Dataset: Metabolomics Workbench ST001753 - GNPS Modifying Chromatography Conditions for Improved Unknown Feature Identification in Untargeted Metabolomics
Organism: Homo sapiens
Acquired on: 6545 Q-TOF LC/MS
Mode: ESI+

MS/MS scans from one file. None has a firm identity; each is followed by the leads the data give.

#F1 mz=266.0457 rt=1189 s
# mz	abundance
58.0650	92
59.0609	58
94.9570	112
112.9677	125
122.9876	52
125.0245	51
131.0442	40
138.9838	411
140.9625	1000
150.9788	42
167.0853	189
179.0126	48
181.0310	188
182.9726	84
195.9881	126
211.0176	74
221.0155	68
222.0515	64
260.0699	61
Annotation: Small ions: 59.0609 C2H7N2+, 58.0650 C3H8N+.

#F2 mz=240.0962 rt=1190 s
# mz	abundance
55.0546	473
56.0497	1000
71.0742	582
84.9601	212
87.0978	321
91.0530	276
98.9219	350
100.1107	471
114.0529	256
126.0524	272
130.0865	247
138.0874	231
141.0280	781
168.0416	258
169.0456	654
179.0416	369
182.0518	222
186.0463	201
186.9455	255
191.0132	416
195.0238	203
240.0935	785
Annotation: Small ions: 100.1107 C6H14N+, 56.0497 C3H6N+, 55.0546 C4H7+.

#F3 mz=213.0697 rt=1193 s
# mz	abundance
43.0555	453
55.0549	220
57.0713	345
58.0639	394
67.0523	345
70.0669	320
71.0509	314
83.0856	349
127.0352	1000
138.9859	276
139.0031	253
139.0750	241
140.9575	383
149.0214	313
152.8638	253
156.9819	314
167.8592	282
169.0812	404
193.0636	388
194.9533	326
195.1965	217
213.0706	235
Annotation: Precursor loses HF to 193.0636. Small ions: 83.0856 C6H11+, 58.0639 C3H8N+, 55.0549 C4H7+.

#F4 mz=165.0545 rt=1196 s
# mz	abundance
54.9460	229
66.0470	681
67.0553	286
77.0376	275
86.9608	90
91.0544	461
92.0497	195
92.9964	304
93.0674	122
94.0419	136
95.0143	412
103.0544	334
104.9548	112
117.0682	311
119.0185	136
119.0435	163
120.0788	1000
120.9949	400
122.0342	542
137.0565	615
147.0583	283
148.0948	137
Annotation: Ion formula probably C9H9O3+.

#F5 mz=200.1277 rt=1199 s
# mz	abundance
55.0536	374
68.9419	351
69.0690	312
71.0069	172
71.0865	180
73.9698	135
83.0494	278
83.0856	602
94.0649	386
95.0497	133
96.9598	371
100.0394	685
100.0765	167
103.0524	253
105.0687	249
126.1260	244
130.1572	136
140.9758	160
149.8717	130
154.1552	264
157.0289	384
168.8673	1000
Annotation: Likely formula C10H17NO3 ([M+H]+, ion C10H18NO3+).

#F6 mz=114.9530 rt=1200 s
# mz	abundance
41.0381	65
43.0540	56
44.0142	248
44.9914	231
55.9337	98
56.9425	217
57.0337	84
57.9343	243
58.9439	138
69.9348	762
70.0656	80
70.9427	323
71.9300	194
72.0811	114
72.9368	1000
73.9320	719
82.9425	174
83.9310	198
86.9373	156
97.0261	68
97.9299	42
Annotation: Likely inorganic or metal-containing ion.

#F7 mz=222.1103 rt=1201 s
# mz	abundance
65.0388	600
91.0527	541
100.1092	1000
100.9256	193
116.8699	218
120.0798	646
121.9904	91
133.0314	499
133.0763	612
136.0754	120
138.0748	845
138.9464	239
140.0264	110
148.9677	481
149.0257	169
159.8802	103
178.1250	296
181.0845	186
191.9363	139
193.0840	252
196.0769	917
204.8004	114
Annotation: Ion formula probably C10H17NNaO3+. Another ion of the same compound would help confirm this. Much of the strong signal is not assigned to this ion.

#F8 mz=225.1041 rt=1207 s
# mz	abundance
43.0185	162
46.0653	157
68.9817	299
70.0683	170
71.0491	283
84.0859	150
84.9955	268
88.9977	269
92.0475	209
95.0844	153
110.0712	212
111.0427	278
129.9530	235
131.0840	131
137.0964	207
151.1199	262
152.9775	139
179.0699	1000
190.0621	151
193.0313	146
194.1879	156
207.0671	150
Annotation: Precursor loses C2H8NO4P to 84.0859. Small ions: 46.0653 C2H8N+, 43.0185 C2H3O+.
